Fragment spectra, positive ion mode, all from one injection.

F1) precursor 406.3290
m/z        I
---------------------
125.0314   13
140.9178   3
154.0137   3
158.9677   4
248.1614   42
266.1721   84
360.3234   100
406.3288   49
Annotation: Best ion formula, uncertain: C23H45NNaO3+. Retention 17.5 min.
Peak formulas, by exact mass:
- 248.1614 = C13H23NNaO2+
- 266.1721 = C13H25NNaO3+
- 360.3234 = C22H43NNaO+
- 406.3288 = precursor

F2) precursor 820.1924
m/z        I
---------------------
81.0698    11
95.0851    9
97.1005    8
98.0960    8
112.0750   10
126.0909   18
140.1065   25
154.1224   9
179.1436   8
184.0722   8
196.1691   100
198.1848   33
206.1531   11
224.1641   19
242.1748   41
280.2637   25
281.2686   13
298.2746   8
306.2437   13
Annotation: Low-mass fragments fit 154.1224 C9H16NO+, 140.1065 C8H14NO+, 126.0909 C7H12NO+, 112.0750 C6H10NO+, 98.0960 C6H12N+, 97.1005 C7H13+, 95.0851 C7H11+, 81.0698 C6H9+. Retention 17.5 min.

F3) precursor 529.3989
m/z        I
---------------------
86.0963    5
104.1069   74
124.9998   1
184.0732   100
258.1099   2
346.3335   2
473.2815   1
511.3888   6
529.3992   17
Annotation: Formula candidates: C32H53N2O4+ (87% of fragment height). If C32H53N2O4+: fragment formulas: 511.3888 C32H51N2O3+, 104.1069 C5H14NO+, 86.0963 C5H12N+. Retention 17.5 min.

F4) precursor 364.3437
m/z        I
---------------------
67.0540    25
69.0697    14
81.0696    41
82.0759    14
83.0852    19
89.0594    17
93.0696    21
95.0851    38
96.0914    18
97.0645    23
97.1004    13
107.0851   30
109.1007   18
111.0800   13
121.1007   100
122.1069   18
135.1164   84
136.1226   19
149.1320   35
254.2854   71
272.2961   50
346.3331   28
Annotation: Neutral losses: H2O to 346.3331. Low-mass fragments fit 149.1320 C11H17+, 135.1164 C10H15+, 121.1007 C9H13+, 111.0800 C7H11O+, 109.1007 C8H13+, 107.0851 C8H11+, 97.1004 C7H13+, 97.0645 C6H9O+, 95.0851 C7H11+, 93.0696 C7H9+, 89.0594 C4H9O2+, 83.0852 C6H11+, 81.0696 C6H9+, 69.0697 C5H9+, 67.0540 C5H7+. Possible markers: 89.0594 (polyethylene glycol unit). Retention 17.5 min.

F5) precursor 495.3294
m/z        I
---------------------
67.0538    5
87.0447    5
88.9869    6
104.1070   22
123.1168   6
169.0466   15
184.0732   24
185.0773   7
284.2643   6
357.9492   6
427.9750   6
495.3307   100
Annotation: Low-mass fragments fit 123.1168 C9H15+, 104.1070 C5H14NO+, 67.0538 C5H7+. Possible markers: 104.1070 (choline). Retention 17.5 min.

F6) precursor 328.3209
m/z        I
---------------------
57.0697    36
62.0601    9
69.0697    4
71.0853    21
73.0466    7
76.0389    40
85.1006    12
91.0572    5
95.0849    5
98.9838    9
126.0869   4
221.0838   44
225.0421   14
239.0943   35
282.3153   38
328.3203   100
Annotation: Composition C20H42NO2+; not identified further. A better scan would help confirm this. Retention 17.5 min.
Peak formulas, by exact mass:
- 57.0697 = C4H9+
- 62.0601 = C2H8NO+
- 69.0697 = C5H9+
- 71.0853 = C5H11+
- 76.0389 = C2H6NO2+
- 85.1006 = C6H13+
- 95.0849 = C7H11+
- 282.3153 = C19H40N+
- 328.3203 = precursor
Chance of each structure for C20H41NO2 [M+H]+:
- 2-aminoicosanoic acid, CCCCCCCCCCCCCCCCCCC(N)C(=O)O, p=8%
- 2-(decylamino)decanoic acid, CCCCCCCCCCNC(CCCCCCCC)C(=O)O, p=4%
- 2-(butylamino)hexadecanoic acid, CCCCCCCCCCCCCCC(NCCCC)C(=O)O, p=3%
- none of these, p=85%

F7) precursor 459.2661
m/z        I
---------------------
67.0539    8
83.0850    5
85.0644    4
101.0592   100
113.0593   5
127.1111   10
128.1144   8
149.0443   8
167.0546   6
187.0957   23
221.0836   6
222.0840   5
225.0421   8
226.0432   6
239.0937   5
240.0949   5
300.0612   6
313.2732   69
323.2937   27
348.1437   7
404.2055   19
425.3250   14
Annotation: Likely siloxane background ion. A better scan would help confirm this. Retention 17.5 min.

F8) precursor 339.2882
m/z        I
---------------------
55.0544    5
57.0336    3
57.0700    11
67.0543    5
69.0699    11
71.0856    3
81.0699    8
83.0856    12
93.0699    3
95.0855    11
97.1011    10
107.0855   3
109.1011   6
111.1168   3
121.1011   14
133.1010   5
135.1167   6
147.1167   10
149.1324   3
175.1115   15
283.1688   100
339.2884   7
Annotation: Composition C21H39O3+; not identified further. Some main peaks are unassigned, so the spectrum may be mixed. Retention 17.5 min.

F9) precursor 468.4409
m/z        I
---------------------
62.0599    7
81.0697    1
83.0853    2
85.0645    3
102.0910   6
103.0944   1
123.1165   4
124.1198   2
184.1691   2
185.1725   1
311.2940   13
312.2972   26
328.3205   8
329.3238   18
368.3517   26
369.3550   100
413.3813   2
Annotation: Best ion formula, uncertain: C29H58NO3+. Retention 17.5 min.

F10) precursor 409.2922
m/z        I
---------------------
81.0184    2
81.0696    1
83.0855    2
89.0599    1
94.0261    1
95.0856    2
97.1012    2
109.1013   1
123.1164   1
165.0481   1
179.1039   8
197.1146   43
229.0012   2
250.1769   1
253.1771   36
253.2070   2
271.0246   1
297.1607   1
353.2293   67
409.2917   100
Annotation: Formula candidates: C22H42NaO5+ (86% of fragment height). Neutral losses: C4H8 to 353.2293. Retention 17.6 min.

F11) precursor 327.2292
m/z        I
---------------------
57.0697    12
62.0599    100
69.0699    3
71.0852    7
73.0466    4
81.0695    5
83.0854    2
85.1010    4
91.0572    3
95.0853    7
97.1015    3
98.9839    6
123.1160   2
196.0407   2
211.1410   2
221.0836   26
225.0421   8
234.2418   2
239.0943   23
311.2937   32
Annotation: Best ion formula, uncertain: C20H32NaO2+. Another ion of the same compound would help confirm this. Some main peaks are unassigned, so the spectrum may be mixed. Retention 17.6 min.

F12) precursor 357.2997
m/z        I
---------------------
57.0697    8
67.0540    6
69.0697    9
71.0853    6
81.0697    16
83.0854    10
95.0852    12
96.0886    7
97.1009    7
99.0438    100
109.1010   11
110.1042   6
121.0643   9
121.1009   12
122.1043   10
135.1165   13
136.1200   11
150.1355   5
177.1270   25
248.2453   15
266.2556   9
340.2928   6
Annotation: Probably MG 18:1, C21H40O4, as [M+H]+. Retention 17.6 min.
Peak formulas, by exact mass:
- 57.0697 = C4H9+
- 67.0540 = C5H7+
- 69.0697 = C5H9+
- 71.0853 = C5H11+
- 81.0697 = C6H9+
- 83.0854 = C6H11+
- 95.0852 = C7H11+
- 97.1009 = C7H13+
- 99.0438 = C5H7O2+
- 109.1010 = C8H13+
- 121.0643 = C8H9O+
- 121.1009 = C9H13+
- 135.1165 = C10H15+
- 177.1270 = C12H17O+

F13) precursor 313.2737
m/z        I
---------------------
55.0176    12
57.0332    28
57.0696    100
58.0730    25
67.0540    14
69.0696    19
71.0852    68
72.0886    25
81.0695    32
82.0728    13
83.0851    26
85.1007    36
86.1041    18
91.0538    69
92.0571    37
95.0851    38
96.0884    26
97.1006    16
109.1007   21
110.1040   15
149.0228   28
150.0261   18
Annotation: Probably MG 16:0, C19H38O4, as [M+H-H2O]+. Retention 17.6 min.
Peak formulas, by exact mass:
- 55.0176 = C3H3O+
- 57.0332 = C3H5O+
- 57.0696 = C4H9+
- 67.0540 = C5H7+
- 69.0696 = C5H9+
- 71.0852 = C5H11+
- 81.0695 = C6H9+
- 83.0851 = C6H11+
- 85.1007 = C6H13+
- 91.0538 = C7H7+
- 95.0851 = C7H11+
- 97.1006 = C7H13+
- 109.1007 = C8H13+

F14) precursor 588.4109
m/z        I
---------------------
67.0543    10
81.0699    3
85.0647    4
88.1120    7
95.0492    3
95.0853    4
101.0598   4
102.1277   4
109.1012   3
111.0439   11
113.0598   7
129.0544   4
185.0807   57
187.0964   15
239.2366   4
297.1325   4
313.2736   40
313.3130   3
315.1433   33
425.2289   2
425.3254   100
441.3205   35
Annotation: Best ion formula, uncertain: C31H58NO9+. Another ion of the same compound would help confirm this. Retention 17.6 min.
Peak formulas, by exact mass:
- 67.0543 = C5H7+
- 85.0647 = C5H9O+
- 111.0439 = C6H7O2+
- 113.0598 = C6H9O2+
- 129.0544 = C6H9O3+
- 185.0807 = C9H13O4+
- 187.0964 = C9H15O4+
- 297.1325 = C15H21O6+
- 313.2736 = C19H37O3+
- 315.1433 = C15H23O7+
- 425.3254 = C25H45O5+
- 441.3205 = C25H45O6+

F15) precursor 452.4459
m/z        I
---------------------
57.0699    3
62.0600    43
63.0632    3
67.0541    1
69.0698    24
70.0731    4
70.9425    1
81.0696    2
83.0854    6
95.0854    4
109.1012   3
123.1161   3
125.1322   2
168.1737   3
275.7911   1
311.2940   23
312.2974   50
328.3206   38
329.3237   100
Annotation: Low-mass fragments fit 83.0854 C6H11+, 69.0698 C5H9+, 62.0600 C2H8NO+. Retention 17.6 min.

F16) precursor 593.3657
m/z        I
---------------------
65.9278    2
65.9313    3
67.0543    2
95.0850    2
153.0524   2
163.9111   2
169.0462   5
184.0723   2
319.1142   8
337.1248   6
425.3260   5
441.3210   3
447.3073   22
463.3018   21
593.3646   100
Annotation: Best ion formula, uncertain: C31H54NaO9+. Retention 17.6 min.
Peak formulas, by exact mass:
- 67.0543 = C5H7+
- 95.0850 = C7H11+
- 153.0524 = C6H10NaO3+
- 169.0462 = C6H10NaO4+
- 184.0723 = C9H12O4+•
- 319.1142 = C15H20NaO6+
- 337.1248 = C15H22NaO7+
- 425.3260 = C25H45O5+
- 441.3210 = C25H45O6+
- 447.3073 = C25H44NaO5+
- 463.3018 = C25H44NaO6+
- 593.3646 = precursor

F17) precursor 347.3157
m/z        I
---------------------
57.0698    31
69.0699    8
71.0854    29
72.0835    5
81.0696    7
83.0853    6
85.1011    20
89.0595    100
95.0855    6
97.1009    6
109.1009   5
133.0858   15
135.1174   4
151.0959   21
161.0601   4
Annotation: [M+H]+ of C20H42O4; probably 2-[2-(2-tetradecoxyethoxy)ethoxy]ethanol, CCCCCCCCCCCCCCOCCOCCOCCO or a near isomer. Class: Organooxygen compounds. Retention 17.6 min.
Peak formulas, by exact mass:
- 57.0698 = C4H9+
- 69.0699 = C5H9+
- 71.0854 = C5H11+
- 81.0696 = C6H9+
- 83.0853 = C6H11+
- 85.1011 = C6H13+
- 95.0855 = C7H11+
- 97.1009 = C7H13+
- 109.1009 = C8H13+
- 151.0959 = C6H15O4+
Chance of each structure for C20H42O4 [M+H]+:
- 2-[2-(2-tetradecoxyethoxy)ethoxy]ethanol, CCCCCCCCCCCCCCOCCOCCOCCO, p=70%
- none of these, p=30%

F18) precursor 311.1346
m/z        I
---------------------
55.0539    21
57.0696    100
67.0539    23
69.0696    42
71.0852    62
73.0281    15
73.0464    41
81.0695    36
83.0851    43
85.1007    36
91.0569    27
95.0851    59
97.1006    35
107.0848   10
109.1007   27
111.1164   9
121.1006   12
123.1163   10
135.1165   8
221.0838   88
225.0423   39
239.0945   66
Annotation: Low-mass fragments fit 135.1165 C10H15+, 123.1163 C9H15+, 121.1006 C9H13+, 111.1164 C8H15+, 109.1007 C8H13+, 107.0848 C8H11+, 97.1006 C7H13+, 95.0851 C7H11+, 85.1007 C6H13+, 83.0851 C6H11+, 81.0695 C6H9+, 73.0281 C3H5O2+, 71.0852 C5H11+, 69.0696 C5H9+, 67.0539 C5H7+, 57.0696 C4H9+, 55.0539 C4H7+. Retention 17.6 min.

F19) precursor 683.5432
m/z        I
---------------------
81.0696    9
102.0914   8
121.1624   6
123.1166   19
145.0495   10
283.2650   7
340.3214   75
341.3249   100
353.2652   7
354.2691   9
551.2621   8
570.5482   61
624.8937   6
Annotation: Low-mass fragments fit 145.0495 C6H9O4+, 123.1166 C9H15+, 102.0914 C5H12NO+, 81.0696 C6H9+. Retention 17.6 min.

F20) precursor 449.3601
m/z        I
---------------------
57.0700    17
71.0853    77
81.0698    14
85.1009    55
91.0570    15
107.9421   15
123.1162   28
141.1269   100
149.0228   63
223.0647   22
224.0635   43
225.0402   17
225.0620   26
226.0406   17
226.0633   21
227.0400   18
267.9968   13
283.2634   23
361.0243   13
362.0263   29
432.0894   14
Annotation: Composition C26H50NaO4+; not identified further. Another ion of the same compound would help confirm this. Retention 17.6 min.

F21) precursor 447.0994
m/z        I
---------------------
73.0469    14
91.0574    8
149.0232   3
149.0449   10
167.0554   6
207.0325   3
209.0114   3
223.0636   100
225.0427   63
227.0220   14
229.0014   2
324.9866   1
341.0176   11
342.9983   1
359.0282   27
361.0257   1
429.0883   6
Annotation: Likely siloxane background ion. Retention 17.7 min.

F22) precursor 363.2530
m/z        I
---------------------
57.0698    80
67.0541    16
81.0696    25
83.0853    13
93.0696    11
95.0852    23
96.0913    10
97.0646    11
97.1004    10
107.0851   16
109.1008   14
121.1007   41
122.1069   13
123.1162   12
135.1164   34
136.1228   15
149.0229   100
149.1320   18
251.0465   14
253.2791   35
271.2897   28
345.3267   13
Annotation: Ion C22H35O4+, likely [M+H]+ of C22H34O4; structure open. Retention 17.7 min.
Peak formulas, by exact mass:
- 57.0698 = C4H9+
- 67.0541 = C5H7+
- 81.0696 = C6H9+
- 83.0853 = C6H11+
- 93.0696 = C7H9+
- 95.0852 = C7H11+
- 97.0646 = C6H9O+
- 97.1004 = C7H13+
- 107.0851 = C8H11+
- 109.1008 = C8H13+
- 121.1007 = C9H13+
- 123.1162 = C9H15+
- 135.1164 = C10H15+
- 149.0229 = C8H5O3+
- 149.1320 = C11H17+
Chance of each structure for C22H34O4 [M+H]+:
- Diheptyl phthalate, CCCCCCCOC(=O)c1ccccc1C(=O)OCCCCCCC, p=28%
- Diisoheptyl phthalate, CC(C)CCCCOC(=O)c1ccccc1C(=O)OCCCCC(C)C, p=8%
- none of these, p=64%

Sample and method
Source: Homo sapiens
Acquired on: Orbitrap Eclipse
Material: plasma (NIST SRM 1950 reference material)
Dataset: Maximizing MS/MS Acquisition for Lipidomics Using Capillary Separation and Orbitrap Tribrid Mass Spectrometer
